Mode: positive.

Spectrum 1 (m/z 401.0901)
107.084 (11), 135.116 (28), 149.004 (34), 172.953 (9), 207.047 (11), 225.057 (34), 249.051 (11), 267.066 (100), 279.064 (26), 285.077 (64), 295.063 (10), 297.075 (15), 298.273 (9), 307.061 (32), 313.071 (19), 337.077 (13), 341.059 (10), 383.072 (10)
Reads as iron adduct ion (FeC16H25O8+). Estimated probability 0.76.

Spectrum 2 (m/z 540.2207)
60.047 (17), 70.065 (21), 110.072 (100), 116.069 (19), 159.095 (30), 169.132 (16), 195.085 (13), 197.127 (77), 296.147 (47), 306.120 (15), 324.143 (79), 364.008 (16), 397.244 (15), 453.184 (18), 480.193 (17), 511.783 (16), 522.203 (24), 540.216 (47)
Fragments with one fitting formula: 116.069 C5H10NO2+, 70.065 C4H8N+. Often a marker: 70.065 (proline immonium); isomers are possible.

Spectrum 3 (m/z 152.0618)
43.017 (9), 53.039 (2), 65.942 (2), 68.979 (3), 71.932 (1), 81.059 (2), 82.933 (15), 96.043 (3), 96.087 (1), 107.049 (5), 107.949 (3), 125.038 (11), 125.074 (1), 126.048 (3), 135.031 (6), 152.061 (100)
No annotation.

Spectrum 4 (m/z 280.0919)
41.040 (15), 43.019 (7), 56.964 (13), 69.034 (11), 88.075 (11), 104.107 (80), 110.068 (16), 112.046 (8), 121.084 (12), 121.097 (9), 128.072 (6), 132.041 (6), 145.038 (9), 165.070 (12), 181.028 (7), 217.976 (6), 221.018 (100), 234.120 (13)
Neutral losses: C3H9N to 221.018. [M+Na]+ of C8H20NO6P; best candidate, uncertain: Glycero-3-phosphocholine, C[N+](C)(C)CCOP(=O)([O-])OCC(O)CO. Class: Glycerophospholipids. Estimated probability 0.62.
Structure candidates for C8H20NO6P [M+Na]+, most likely first: 62% Glycero-3-phosphocholine, C[N+](C)(C)CCOP(=O)([O-])OCC(O)CO | 19% beta-glycerylphosphocholine, C[N+](C)(C)CCOP(=O)([O-])OC(CO)CO | 19% not listed

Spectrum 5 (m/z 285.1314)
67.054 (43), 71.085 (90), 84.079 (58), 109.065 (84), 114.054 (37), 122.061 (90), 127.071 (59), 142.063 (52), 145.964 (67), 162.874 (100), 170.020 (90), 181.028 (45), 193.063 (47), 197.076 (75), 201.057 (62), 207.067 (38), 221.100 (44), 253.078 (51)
Fragments with one fitting formula: 122.061 C7H8NO+, 71.085 C5H11+, 67.054 C5H7+.

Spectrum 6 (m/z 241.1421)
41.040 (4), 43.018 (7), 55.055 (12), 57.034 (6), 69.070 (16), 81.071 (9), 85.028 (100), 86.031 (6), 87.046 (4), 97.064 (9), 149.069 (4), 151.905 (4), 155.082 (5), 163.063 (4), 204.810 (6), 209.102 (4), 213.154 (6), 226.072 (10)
Best ion formula, uncertain: C13H21O4+. The call may need more than this one scan. Estimated probability 0.66.

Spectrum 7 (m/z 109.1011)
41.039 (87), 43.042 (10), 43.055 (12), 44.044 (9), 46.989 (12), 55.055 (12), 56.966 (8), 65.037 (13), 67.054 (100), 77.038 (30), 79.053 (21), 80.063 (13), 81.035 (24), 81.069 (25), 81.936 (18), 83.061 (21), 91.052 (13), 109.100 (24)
Neutral losses: C2H4 to 81.069, C3H6 to 67.054, C5H8 to 41.039. Ion formula C8H13+; adduct and structure open. This scan alone may not settle the call. Estimated probability 0.93.

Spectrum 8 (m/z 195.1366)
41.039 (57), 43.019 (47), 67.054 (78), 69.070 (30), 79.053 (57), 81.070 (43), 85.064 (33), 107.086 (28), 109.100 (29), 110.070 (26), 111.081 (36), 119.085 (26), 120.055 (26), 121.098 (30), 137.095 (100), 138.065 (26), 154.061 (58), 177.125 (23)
Neutral losses: H2O to 177.125. Fragments with one fitting formula: 111.081 C7H11O+, 81.070 C6H9+, 67.054 C5H7+, 43.019 C2H3O+, 41.039 C3H5+.

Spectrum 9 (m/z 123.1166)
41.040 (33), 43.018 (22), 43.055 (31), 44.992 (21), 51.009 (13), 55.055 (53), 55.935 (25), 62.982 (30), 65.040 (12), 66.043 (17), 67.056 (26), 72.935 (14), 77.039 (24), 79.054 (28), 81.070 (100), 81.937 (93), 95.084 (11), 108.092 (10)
Neutral losses: C3H6 to 81.070, C5H8 to 55.055. Fragments: 81.070 C6H9+, 55.055 C4H7+, 43.055 C3H7+, 41.040 C3H5+. Best ion formula, uncertain: C9H15+.

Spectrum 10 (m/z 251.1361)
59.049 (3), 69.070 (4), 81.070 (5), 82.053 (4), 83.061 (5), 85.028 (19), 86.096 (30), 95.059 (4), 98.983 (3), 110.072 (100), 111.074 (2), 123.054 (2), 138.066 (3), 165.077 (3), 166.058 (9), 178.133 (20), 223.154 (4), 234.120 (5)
Fragments with one fitting formula: 86.096 C5H12N+, 85.028 C4H5O2+, 83.061 C4H7N2+. Often a marker: 86.096 (leucine or isoleucine immonium); isomers are possible.

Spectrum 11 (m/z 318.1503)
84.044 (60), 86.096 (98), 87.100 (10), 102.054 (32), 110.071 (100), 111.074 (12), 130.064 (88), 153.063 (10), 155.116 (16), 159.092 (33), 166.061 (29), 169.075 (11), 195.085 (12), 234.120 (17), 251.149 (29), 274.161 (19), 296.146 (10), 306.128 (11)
Neutral losses: CO2 to 274.161. Fragments with one fitting formula: 130.064 C9H8N+, 102.054 C4H8NO2+, 86.096 C5H12N+, 84.044 C4H6NO+. Often a marker: 130.064 (indole methylene), 86.096 (leucine or isoleucine immonium), 84.044 (glutamate or glutamine fragment); isomers are possible.

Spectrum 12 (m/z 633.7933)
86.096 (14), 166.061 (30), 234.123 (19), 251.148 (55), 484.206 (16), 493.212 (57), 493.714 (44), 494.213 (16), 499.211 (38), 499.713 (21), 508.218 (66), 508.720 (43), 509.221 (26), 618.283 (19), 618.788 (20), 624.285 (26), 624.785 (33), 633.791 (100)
Fragments with one fitting formula: 86.096 C5H12N+. Often a marker: 86.096 (leucine or isoleucine immonium); isomers are possible.

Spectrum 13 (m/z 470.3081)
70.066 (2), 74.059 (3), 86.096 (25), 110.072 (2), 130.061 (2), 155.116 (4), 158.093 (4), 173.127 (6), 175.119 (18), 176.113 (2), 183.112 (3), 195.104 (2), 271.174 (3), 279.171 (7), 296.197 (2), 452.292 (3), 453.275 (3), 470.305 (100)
Fragments with one fitting formula: 86.096 C5H12N+, 74.059 C3H8NO+, 70.066 C4H8N+. Often a marker: 86.096 (leucine or isoleucine immonium); isomers are possible.

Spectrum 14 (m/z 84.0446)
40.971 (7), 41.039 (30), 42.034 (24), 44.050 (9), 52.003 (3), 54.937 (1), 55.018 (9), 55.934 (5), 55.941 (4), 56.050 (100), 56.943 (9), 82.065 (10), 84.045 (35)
Neutral losses: CO to 56.050, C2H2O to 42.034, HNCO to 41.039. Fragments with one fitting formula: 56.050 C3H6N+, 55.018 C3H3O+, 44.050 C2H6N+, 42.034 C2H4N+, 41.039 C3H5+. Candidate ion formulas, none certain: C4H6NO+ (score 0.53, explains 62%).

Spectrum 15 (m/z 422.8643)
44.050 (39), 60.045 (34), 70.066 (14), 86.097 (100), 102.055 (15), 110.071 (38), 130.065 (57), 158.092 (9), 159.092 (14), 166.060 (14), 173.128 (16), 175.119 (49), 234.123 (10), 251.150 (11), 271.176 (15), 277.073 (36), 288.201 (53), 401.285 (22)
Fragments with one fitting formula: 130.065 C9H8N+, 102.055 C4H8NO2+, 86.097 C5H12N+, 60.045 C2H6NO+, 44.050 C2H6N+. Often a marker: 130.065 (indole methylene), 86.097 (leucine or isoleucine immonium); isomers are possible.

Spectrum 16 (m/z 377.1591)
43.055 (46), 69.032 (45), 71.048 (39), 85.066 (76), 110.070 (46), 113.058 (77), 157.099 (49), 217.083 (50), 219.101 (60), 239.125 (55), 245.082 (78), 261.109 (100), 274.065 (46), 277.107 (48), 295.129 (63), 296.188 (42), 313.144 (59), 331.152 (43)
Neutral losses: CH2O2 to 331.152, CH2O2 + H2O to 313.144. Ion formula C20H25O7+; adduct and structure open. This scan alone may not settle the call.

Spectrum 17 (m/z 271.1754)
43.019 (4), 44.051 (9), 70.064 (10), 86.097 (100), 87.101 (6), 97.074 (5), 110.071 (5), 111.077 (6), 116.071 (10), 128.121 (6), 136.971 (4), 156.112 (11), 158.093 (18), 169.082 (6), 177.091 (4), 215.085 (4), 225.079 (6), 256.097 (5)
Fragments with one fitting formula: 116.071 C5H10NO2+, 86.097 C5H12N+, 70.064 C4H8N+, 44.051 C2H6N+. Often a marker: 86.097 (leucine or isoleucine immonium); isomers are possible. Candidate ion formulas, none certain: C12H23N4O3+ (score 0.88, explains 61%). The first would be C12H22N4O3 as [M+H]+. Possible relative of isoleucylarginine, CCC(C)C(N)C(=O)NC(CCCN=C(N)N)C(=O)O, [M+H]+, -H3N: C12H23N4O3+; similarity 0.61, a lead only.

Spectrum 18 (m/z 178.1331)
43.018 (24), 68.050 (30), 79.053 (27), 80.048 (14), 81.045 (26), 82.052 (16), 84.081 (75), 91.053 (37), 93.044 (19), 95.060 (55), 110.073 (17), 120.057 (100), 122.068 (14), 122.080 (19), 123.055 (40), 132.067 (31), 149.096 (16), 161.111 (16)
[M+H]+ of C10H15N3; best candidate, uncertain: Modaline, Cc1nccnc1N1CCCCC1. Class: Organonitrogen compounds. Estimated probability 0.61.
Structure candidates for C10H15N3 [M+H]+, most likely first: 61% Modaline, Cc1nccnc1N1CCCCC1 | 39% not listed

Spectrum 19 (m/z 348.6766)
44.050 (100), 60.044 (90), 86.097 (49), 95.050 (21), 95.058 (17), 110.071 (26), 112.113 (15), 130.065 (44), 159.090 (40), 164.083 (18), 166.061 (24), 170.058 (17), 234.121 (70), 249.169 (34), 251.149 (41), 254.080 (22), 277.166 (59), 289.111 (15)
Fragments with one fitting formula: 130.065 C9H8N+, 112.113 C7H14N+, 86.097 C5H12N+, 60.044 C2H6NO+, 44.050 C2H6N+. Often a marker: 130.065 (indole methylene), 86.097 (leucine or isoleucine immonium); isomers are possible.

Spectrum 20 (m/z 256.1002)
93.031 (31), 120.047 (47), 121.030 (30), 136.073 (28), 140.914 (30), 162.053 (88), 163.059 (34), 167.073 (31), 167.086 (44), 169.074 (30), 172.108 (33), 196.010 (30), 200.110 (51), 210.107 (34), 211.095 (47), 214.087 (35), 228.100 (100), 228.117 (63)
No annotation.

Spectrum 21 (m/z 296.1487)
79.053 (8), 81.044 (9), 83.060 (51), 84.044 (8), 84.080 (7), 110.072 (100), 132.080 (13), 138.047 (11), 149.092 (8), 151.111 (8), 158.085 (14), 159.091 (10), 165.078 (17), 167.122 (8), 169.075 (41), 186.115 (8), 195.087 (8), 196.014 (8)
Fragments with one fitting formula: 132.080 C9H10N+, 84.080 C5H10N+, 84.044 C4H6NO+, 83.060 C4H7N2+. Candidate ion formulas, none certain: C16H18N5O+ (score 0.11, explains 78%).

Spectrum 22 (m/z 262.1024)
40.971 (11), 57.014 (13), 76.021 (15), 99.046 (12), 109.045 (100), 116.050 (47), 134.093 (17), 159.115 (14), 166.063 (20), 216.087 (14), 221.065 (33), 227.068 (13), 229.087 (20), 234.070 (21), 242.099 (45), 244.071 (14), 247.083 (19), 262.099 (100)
Fragments with one fitting formula: 116.050 C8H6N+.

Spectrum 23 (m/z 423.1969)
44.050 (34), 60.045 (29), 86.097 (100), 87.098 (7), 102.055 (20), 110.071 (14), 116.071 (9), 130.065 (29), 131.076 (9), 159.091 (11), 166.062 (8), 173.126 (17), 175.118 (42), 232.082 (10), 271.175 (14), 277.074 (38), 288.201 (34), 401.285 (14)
Fragments with one fitting formula: 130.065 C9H8N+, 102.055 C4H8NO2+, 86.097 C5H12N+, 60.045 C2H6NO+, 44.050 C2H6N+. Often a marker: 130.065 (indole methylene), 86.097 (leucine or isoleucine immonium); isomers are possible.

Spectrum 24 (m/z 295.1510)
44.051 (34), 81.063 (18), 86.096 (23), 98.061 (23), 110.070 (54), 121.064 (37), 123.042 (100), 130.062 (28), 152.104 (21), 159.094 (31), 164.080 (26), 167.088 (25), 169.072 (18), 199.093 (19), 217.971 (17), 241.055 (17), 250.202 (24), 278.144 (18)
Fragments with one fitting formula: 98.061 C5H8NO+, 86.096 C5H12N+, 44.051 C2H6N+. Often a marker: 86.096 (leucine or isoleucine immonium); isomers are possible.

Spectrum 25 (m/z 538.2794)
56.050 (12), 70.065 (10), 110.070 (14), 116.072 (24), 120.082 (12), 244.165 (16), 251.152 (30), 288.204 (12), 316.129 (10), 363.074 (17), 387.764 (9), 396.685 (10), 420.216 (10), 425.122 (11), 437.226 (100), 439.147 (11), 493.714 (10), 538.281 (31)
Fragments with one fitting formula: 70.065 C4H8N+, 56.050 C3H6N+.

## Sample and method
Source: Homo sapiens
Instrument: 6545 Q-TOF LC/MS
Study: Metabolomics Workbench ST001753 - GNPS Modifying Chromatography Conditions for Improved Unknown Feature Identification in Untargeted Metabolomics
